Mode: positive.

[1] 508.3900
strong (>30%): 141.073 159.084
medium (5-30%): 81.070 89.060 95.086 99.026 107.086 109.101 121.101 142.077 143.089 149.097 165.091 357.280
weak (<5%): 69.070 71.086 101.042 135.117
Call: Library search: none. No formula scored well. Fragments with one fitting formula: 149.097 C10H13O+, 121.101 C9H13+, 109.101 C8H13+, 107.086 C8H11+, 95.086 C7H11+, 89.060 C4H9O2+, 81.070 C6H9+. Retention 339 s.

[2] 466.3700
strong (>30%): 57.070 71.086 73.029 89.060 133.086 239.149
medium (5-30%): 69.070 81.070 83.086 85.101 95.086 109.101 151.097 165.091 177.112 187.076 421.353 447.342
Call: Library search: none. No formula scored well. Fragments with one fitting formula: 109.101 C8H13+, 95.086 C7H11+, 89.060 C4H9O2+, 85.101 C6H13+, 83.086 C6H11+, 81.070 C6H9+, 73.029 C3H5O2+, 71.086 C5H11+, 69.070 C5H9+, 57.070 C4H9+. Retention 340 s.

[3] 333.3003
strong (>30%): 57.070 [C4H9+] 58.066 71.086 [C5H11+] 85.101 [C6H13+] 89.060 91.054 [C7H7+] 151.096 [C6H15O4+] 240.269
medium (5-30%): 59.050 [C3H7O+] 92.058 133.086 149.060 241.272 315.196
weak (<5%): 95.086 109.101 [C8H13+] 269.190 287.199
Call: [M+H]+ of C19H40O4; a weak lead is 2-[2-(2-tridecoxyethoxy)ethoxy]ethanol, CCCCCCCCCCCCCOCCOCCOCCO or something close to it. Likely class: Organooxygen compounds. Retention 338 s.
Possible structures for C19H40O4 [M+H]+ (probability): 2-[2-(2-tridecoxyethoxy)ethoxy]ethanol, CCCCCCCCCCCCCOCCOCCOCCO 54% | 2-[2-[2-(11-methyldodecoxy)ethoxy]ethoxy]ethanol, CC(C)CCCCCCCCCCOCCOCCOCCO 6% | none of these 40%

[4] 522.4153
strong (>30%): 165.091 [C10H13O2+] 459.347 [C29H47O4+ loss of C2H9NO]
medium (5-30%): 69.070 [C5H9+] 81.070 [C6H9+] 95.086 [C7H11+] 107.086 [C8H11+] 109.101 [C8H13+] 123.117 [C9H15+] 135.117 [C10H15+] 149.096 [C10H13O+] 166.095 177.091 [C11H13O2+] 205.122 [C13H17O2+] 222.059 441.337 [C29H45O3+ loss of C2H11NO2] 442.340 460.350 492.404 [C30H54NO4+ loss of CH2O]
Call: Best ion formula, uncertain: C31H56NO5+. Retention 339 s.

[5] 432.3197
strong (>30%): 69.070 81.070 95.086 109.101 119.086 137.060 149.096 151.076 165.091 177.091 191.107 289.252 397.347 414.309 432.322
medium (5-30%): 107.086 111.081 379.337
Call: Best ion formula, uncertain: C27H43O4+. What was isolated is the M+1 isotope of that ion. Retention 340 s.

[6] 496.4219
strong (>30%): 89.060 133.086
medium (5-30%): 57.070 [C4H9+] 69.070 [C5H9+] 71.086 [C5H11+] 81.070 [C6H9+] 85.101 [C6H13+] 97.101 [C7H13+] 165.091 [C10H13O2+] 177.112 283.175 [C12H27O7+] 479.397 [C26H55O7+ loss of NH3]
weak (<5%): 73.029 [C3H5O2+] 83.086 90.063 95.085 177.092 447.343
Call: [M+NH4]+ of C26H54O7; a weak lead is 3,6,9,12,15,18-Hexaoxadotriacontan-1-ol, CCCCCCCCCCCCCCOCCOCCOCCOCCOCCOCCO or something close to it. Likely class: Organooxygen compounds. Retention 343 s.
Possible structures for C26H54O7 [M+NH4]+ (probability): 3,6,9,12,15,18-Hexaoxadotriacontan-1-ol, CCCCCCCCCCCCCCOCCOCCOCCOCCOCCOCCO 57% | none of these 43%

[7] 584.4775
strong (>30%): 57.070 [C4H9+] 89.060 [C4H9O2+] 133.086 [C6H13O3+] 283.282
medium (5-30%): 71.086 [C5H11+] 72.081 73.029 [C3H5O2+] 81.070 [C6H9+] 83.086 [C6H11+] 85.101 [C6H13+] 87.044 [C4H7O2+] 95.085 [C7H11+] 107.013 109.101 [C8H13+] 177.112 [C8H17O4+] 282.278 352.032
weak (<5%): 59.050 [C3H7O+]
Call: [M+NH4]+ of C30H62O9; a weak lead is CCCCCCCCCCCCCCOCCOCCOCCOCCOCCOCCOCCOCCO or something close to it. Likely class: Organooxygen compounds. Retention 342 s.
Possible structures for C30H62O9 [M+NH4]+ (probability): CCCCCCCCCCCCCCOCCOCCOCCOCCOCCOCCOCCOCCO 57% | none of these 43%

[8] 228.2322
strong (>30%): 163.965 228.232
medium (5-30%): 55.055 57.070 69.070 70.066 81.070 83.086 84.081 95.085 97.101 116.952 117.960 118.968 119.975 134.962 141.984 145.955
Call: Ion C14H30NO+, likely [M+H]+ of C14H29NO; structure open. Retention 340 s.

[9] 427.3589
strong (>30%): 69.070 [C5H9+] 165.091 [C10H13O2+]
medium (5-30%): 55.055 [C4H7+] 57.070 [C4H9+] 81.070 [C6H9+] 83.086 [C6H11+] 95.086 [C7H11+] 97.101 [C7H13+] 149.096 [C10H13O+] 163.112 [C11H15O+] 166.095 177.091 [C11H13O2+] 191.107 [C12H15O2+] 203.107 [C13H15O2+] 205.122 [C13H17O2+] 427.358 [C29H47O2+ (precursor)]
weak (<5%): 109.101 [C8H13+] 111.117 [C8H15+]
Call: Ion C29H47O2+, likely [M+H]+ of C29H46O2; structure open. Likely class: Prenol lipids. Retention 342 s.
Possible structures for C29H46O2 [M+H]+ (probability): CC(C)=CCCC(C)=CCCC(C)CCCC1(C)CCc2c(C)c(O)c(C)c(C)c2O1 49% | none of these 51%

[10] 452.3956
strong (>30%): 89.060 133.086 239.149 [C10H23O6+]
medium (5-30%): 57.070 [C4H9+] 71.086 [C5H11+] 85.101 [C6H13+] 177.113 435.369 [C24H51O6+ loss of NH3]
weak (<5%): 69.070 73.065 83.086 90.063 97.101 149.023 195.123 240.153 436.371 447.347
Call: [M+NH4]+ of C24H50O6; a weak lead is CCCCCCCCCCCCCCOCCOCCOCCOCCOCCO or something close to it. Retention 342 s.
Possible structures for C24H50O6 [M+NH4]+ (probability): CCCCCCCCCCCCCCOCCOCCOCCOCCOCCO 55% | none of these 45%

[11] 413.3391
strong (>30%): 69.070 [C5H9+] 95.086 [C7H11+] 149.096 [C10H13O+] 151.076 [C9H11O2+] 165.091 [C10H13O2+] 189.128 [C13H17O+] 191.107 [C12H15O2+] 205.123 [C13H17O2+] 413.342 [C28H45O2+ (precursor)]
medium (5-30%): 57.070 [C4H9+] 81.070 [C6H9+] 83.086 [C6H11+] 97.101 [C7H13+] 109.101 [C8H13+] 111.117 [C8H15+] 175.112 [C12H15O+] 177.091 [C11H13O2+] 179.107 [C11H15O2+]
Call: Best ion formula, uncertain: C28H45O2+. This scan alone may not settle the call. Retention 338 s.
Possible structures for C28H44O2 [M+H]+ (probability): CC(C)=CCCC(C)CCCC(C)=CCCC1(C)CCc2cc(O)c(C)c(C)c2O1 17% | CC(=CCCC1(C)CCc2c(C)c(O)cc(C)c2O1)CCC=C(C)CCCC(C)C 9% | none of these 74%

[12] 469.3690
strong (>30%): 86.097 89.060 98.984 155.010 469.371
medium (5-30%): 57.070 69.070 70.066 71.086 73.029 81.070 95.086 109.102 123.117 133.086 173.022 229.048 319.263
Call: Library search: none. No formula scored well. Fragments with one fitting formula: 123.117 C9H15+, 109.102 C8H13+, 95.086 C7H11+, 89.060 C4H9O2+, 86.097 C5H12N+, 81.070 C6H9+, 73.029 C3H5O2+, 71.086 C5H11+, 70.066 C4H8N+, 69.070 C5H9+, 57.070 C4H9+. Retention 341 s.

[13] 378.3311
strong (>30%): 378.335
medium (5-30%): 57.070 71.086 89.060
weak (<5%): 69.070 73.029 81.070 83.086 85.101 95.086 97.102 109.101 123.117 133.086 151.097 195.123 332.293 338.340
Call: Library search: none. No formula scored well. Fragments with one fitting formula: 123.117 C9H15+, 109.101 C8H13+, 97.102 C7H13+, 95.086 C7H11+, 89.060 C4H9O2+, 85.101 C6H13+, 83.086 C6H11+, 81.070 C6H9+, 73.029 C3H5O2+, 71.086 C5H11+, 69.070 C5H9+, 57.070 C4H9+. Retention 337 s.

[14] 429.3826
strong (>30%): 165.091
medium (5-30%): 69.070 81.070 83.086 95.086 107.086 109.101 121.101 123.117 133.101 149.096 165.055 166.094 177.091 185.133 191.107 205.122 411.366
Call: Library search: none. No formula scored well. Fragments with one fitting formula: 133.101 C10H13+, 123.117 C9H15+, 121.101 C9H13+, 109.101 C8H13+, 107.086 C8H11+, 95.086 C7H11+, 83.086 C6H11+, 81.070 C6H9+, 69.070 C5H9+. Retention 341 s.

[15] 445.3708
strong (>30%): 151.076 [C9H11O2+] 165.091 [C10H13O2+] 191.107 [C12H15O2+]
medium (5-30%): 57.070 [C4H9+] 69.070 [C5H9+] 81.070 [C6H9+] 83.086 [C6H11+] 95.086 [C7H11+] 97.101 [C7H13+] 109.101 [C8H13+] 149.096 [C10H13O+] 150.068 [C9H10O2+•] 177.091 [C11H13O2+] 203.107 [C13H15O2+] 205.123 [C13H17O2+] 400.334 [C27H44O2+•] 427.360 428.324
Call: Best ion formula, uncertain: C29H49O3+. This scan alone may not settle the call. Retention 341 s.
Possible structures for C29H48O3 [M+H]+ (probability): Cc1c(C)c2c(c(C)c1O)CC(=O)C(C)(CCCC(C)CCCC(C)CCCC(C)C)O2 6% | Cc1c(C)c2c(c(C)c1O)CCC(C)(CCCC(C)CCCC(C)CCCC1(C)CO1)O2 (in silico) 4% | none of these 90%

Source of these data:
Sample origin: Rattus norvegicus
Instrument: Q Exactive
This injection: material: feces
Project: ONR RatStudy
